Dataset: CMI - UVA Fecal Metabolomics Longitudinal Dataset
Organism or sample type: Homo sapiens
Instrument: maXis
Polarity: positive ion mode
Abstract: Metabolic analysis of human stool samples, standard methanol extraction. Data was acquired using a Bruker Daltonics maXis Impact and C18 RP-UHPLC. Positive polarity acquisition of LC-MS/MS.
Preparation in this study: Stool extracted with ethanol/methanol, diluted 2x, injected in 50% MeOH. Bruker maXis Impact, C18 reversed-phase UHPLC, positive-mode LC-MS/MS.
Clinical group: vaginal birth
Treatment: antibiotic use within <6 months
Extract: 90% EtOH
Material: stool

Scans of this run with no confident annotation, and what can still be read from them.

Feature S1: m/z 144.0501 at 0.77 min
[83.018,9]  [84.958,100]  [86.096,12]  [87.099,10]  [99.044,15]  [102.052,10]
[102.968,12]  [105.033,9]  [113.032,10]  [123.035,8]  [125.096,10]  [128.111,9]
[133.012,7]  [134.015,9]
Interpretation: No annotation.

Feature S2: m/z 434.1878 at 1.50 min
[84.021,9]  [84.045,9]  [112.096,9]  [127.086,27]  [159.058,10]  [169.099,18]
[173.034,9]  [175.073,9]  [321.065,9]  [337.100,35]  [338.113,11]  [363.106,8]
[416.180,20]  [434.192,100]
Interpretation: By mass alone: 127.086 C6H11N2O+.

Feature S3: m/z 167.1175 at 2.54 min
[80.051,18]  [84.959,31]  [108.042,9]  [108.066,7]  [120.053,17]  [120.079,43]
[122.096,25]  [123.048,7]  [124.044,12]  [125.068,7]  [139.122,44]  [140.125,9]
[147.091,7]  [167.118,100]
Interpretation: Tentative composition C9H15N2O+. This spectrum alone may not be enough to confirm it.

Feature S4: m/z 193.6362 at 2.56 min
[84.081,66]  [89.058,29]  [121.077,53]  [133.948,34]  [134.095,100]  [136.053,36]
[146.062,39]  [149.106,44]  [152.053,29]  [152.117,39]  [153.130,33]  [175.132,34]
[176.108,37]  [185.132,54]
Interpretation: No annotation.

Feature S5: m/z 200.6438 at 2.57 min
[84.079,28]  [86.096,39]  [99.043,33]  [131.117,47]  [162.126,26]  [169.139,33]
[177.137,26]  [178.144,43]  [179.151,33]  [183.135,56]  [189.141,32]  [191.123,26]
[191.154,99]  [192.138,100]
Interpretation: No annotation.

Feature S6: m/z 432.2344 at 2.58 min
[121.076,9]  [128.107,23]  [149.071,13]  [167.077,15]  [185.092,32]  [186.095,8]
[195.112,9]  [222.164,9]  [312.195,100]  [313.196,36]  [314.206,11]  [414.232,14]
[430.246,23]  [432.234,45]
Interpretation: By mass alone: 128.107 C7H14NO+, 121.076 C7H9N2+.

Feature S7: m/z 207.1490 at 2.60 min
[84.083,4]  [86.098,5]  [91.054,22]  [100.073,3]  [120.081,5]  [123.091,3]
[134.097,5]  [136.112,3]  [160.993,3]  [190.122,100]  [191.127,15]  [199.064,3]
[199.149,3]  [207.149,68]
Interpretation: C12H19N2O+; most likely C12H18N2O as [M+H]+. No structure assigned. A better scan would help confirm this.
Fragment ions: 207.149 C12H19N2O+ precursor; 190.122 C12H16NO+ loss of NH3; 120.081 C8H10N+ loss of C4H9NO; 91.054 C7H7+ loss of C5H12N2O

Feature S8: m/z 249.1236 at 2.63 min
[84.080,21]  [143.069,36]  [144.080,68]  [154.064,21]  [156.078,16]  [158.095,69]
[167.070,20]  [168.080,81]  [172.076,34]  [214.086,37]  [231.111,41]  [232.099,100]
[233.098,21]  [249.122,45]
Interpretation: Tentative composition C13H17N2O3+.
Structure candidates for C13H16N2O3 [M+H]+, most likely first: 2-amino-3-[2-(2-hydroxyethyl)-1H-indol-3-yl]propanoic acid, NC(Cc1c(CCO)[nH]c2ccccc12)C(=O)O: 14%; not listed: 86%
Fragment ions: 249.122 C13H17N2O3+ precursor; 214.086 C13H12NO2+ loss of H2O + NH3; 172.076 C11H10NO+ loss of C2H7NO2; 168.080 C12H10N+ loss of CH7NO3; 167.070 C9H11O3+ loss of C4H6N2; 158.095 C11H12N+ loss of C2H5NO3; 154.064 C11H8N+ loss of C2H9NO3; 144.080 C10H10N+ loss of C3H7NO3; 84.080 C5H10N+ loss of C8H7NO3

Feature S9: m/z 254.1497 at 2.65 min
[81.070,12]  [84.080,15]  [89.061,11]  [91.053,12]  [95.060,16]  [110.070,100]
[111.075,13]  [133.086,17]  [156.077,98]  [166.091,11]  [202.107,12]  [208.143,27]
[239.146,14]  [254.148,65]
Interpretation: C12H20N3O3+; most likely C12H19N3O3 as [M+H]+. No structure assigned. Class: Carboxylic acids and derivatives.
Structure candidates for C12H19N3O3 [M+H]+, most likely first: 2-(hexanoylamino)-3-(1H-imidazol-5-yl)propanoic acid, CCCCCC(=O)NC(Cc1cnc[nH]1)C(=O)O: 19%; His-C6:0, CCCCCC(=O)NC(Cc1ncc[nH]1)C(=O)O: 9%; CC(C)CCC(=O)NC(Cc1cnc[nH]1)C(=O)O (in silico): 8%; not listed: 64%
Fragment ions: 254.148 C12H20N3O3+ precursor; 208.143 C11H18N3O+ loss of CH2O2; 156.077 C6H10N3O2+ loss of C6H10O; 110.070 C5H8N3+ loss of C7H12O3; 95.060 C5H7N2+ loss of C7H13NO3; 91.053 C7H7+ loss of C5H13N3O3; 84.080 C5H10N+ loss of C7H10N2O3; 81.070 C6H9+ loss of C6H11N3O3

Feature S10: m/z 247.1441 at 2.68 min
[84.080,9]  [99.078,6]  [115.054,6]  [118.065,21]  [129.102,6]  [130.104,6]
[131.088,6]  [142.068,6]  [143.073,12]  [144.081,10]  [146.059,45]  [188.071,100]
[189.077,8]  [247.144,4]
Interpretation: The ion is C14H19N2O2+.

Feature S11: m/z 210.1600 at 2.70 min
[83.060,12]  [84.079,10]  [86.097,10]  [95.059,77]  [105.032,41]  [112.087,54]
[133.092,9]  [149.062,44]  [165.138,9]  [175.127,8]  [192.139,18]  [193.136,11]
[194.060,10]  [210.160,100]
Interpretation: Tentative composition C11H20N3O+.

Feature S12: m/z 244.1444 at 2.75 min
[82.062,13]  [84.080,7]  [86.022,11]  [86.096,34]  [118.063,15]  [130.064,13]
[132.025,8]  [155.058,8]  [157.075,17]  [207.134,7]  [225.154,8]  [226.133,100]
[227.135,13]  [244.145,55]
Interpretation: Neutral losses: H2O to 226.133. Candidate ion formulas, none certain: C14H18N3O+ (score 0.65, explains 36%). Top candidate: [M+H]+ of C14H17N3O. If C14H18N3O+: assigned ions: 226.133 C14H16N3+, 157.075 C10H9N2+, 130.064 C9H8N+, 86.096 C5H12N+, 84.080 C5H10N+.

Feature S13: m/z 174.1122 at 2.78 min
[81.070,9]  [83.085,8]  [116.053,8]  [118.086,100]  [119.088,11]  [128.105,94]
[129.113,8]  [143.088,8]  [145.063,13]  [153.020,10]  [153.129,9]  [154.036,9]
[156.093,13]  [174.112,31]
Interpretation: C8H16NO3+; most likely C8H15NO3 as [M+H]+. No structure assigned.

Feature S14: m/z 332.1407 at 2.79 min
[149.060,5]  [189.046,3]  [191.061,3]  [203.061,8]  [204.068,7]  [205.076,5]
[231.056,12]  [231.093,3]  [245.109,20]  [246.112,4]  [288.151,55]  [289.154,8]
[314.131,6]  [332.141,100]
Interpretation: C17H19FN3O3+; most likely C17H18FN3O3 as [M+H]+. No structure assigned.

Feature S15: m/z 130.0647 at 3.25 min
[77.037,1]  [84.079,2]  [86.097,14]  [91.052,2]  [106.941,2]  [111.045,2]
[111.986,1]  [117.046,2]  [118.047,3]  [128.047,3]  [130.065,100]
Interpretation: The ion is C9H8N+. Possibly formed in the source.

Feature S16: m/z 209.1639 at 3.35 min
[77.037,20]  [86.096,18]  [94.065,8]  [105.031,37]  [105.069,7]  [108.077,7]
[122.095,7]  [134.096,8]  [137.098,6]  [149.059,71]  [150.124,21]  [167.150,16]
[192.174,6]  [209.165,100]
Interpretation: By mass alone: 134.096 C9H12N+, 94.065 C6H8N+, 86.096 C5H12N+. Commonly read as 86.096 (leucine or isoleucine immonium), though other structures fit.

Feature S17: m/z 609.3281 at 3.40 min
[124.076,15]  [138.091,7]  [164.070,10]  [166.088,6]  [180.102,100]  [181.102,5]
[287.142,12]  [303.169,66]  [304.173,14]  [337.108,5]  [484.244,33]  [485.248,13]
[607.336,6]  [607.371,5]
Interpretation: C33H45N4O7+; most likely C33H44N4O7 as [M+H]+. No structure assigned. Class: Tetrapyrroles and derivatives.
Structure candidates for C33H44N4O7 [M+H]+, most likely first: CCC1=C(C)C(Cc2[nH]c(Cc3[nH]c(CC4NC(=O)C(C)=C4CCO)c(C)c3CCC(=O)O)c(CCC(=O)O)c2C)NC1=O: 30%; CC=C1C(=O)NC(Cc2[nH]c(Cc3[nH]c(=CC4NC(=O)C(C)C4CC)c(=CO)c3CCC(=O)O)c(CCC(=O)O)c2C)C1C: 5%; not listed: 65%
Fragment ions: 484.244 C28H36O7+•; 303.169 C17H23N2O3+; 287.142 C21H19O+; 180.102 C10H14NO2+; 164.070 C9H10NO2+; 138.091 C8H12NO+; 124.076 C7H10NO+

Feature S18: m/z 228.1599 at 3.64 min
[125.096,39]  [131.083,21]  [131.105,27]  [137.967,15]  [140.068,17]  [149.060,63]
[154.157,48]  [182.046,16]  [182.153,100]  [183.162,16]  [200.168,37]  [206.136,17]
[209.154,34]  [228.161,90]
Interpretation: Neutral losses: CH2O2 to 182.153. By mass alone: 125.096 C8H13O+.

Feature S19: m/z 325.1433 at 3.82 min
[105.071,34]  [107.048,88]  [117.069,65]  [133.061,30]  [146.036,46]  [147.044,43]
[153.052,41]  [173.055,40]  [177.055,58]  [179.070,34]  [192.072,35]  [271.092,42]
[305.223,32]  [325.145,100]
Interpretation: By mass alone: 117.069 C9H9+.

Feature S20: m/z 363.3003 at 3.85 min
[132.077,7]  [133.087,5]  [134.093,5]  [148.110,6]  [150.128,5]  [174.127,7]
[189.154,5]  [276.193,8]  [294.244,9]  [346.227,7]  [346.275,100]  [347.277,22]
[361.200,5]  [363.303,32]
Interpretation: Tentative composition C22H39N2O2+.

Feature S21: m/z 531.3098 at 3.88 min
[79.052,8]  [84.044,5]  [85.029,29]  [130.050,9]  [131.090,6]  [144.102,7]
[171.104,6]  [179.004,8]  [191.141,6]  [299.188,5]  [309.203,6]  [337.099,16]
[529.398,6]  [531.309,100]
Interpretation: By mass alone: 144.102 C7H14NO2+, 130.050 C5H8NO3+, 84.044 C4H6NO+. Commonly read as 84.044 (glutamate or glutamine fragment), though other structures fit.

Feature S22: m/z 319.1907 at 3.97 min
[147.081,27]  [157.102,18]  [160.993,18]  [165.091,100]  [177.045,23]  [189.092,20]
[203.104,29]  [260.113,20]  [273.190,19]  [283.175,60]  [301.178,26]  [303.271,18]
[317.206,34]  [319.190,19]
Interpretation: Neutral losses: H2O to 301.178.

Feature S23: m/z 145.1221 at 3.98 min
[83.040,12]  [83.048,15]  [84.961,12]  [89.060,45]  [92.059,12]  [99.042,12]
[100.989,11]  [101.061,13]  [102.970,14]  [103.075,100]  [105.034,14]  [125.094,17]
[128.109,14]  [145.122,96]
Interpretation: C8H17O2+; most likely C8H16O2 as [M+H]+. No structure assigned.
Structure candidates for C8H16O2 [M+H]+, most likely first: Methyl heptanoate, CCCCCCC(=O)OC: 36%; Hexyl acetate, CCCCCCOC(C)=O: 14%; octanoate, CCCCCCCC(=O)O: 7%; not listed: 43%
Fragment ions: 145.122 C8H17O2+ precursor; 103.075 C5H11O2+ loss of C3H6; 83.048 C5H7O+ loss of C3H10O

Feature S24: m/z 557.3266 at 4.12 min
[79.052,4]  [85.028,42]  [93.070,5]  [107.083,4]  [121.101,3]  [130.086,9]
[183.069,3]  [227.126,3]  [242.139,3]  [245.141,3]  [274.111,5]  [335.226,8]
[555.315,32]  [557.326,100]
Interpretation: By mass alone: 130.086 C6H12NO2+, 121.101 C9H13+, 93.070 C7H9+, 85.028 C4H5O2+.

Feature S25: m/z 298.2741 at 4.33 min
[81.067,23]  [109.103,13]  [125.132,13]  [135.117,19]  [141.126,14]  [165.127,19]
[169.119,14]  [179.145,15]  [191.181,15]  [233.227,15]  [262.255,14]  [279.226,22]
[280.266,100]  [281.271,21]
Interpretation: The ion is C18H36NO2+.

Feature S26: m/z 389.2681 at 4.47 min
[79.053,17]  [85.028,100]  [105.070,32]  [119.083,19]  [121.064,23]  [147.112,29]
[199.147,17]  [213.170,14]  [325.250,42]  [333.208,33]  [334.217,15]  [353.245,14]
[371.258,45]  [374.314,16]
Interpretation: The ion is C24H37O4+.

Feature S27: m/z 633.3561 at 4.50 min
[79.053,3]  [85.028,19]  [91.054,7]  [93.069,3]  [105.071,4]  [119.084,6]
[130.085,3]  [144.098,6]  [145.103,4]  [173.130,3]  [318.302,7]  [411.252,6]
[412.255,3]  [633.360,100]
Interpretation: By mass alone: 93.069 C7H9+, 91.054 C7H7+, 85.028 C4H5O2+. Commonly read as 91.054 (benzyl or tropylium), though other structures fit.

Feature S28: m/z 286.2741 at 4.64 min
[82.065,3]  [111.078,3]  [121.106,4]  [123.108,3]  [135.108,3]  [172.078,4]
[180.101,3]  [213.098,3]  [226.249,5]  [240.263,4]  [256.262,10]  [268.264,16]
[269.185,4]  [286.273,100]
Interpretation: C17H36NO2+; most likely C17H35NO2 as [M+H]+. No structure assigned.

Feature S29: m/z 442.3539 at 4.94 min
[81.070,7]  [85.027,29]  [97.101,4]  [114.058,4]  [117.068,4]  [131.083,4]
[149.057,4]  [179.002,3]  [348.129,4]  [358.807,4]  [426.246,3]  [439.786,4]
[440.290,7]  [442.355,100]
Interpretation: By mass alone: 97.101 C7H13+, 81.070 C6H9+.
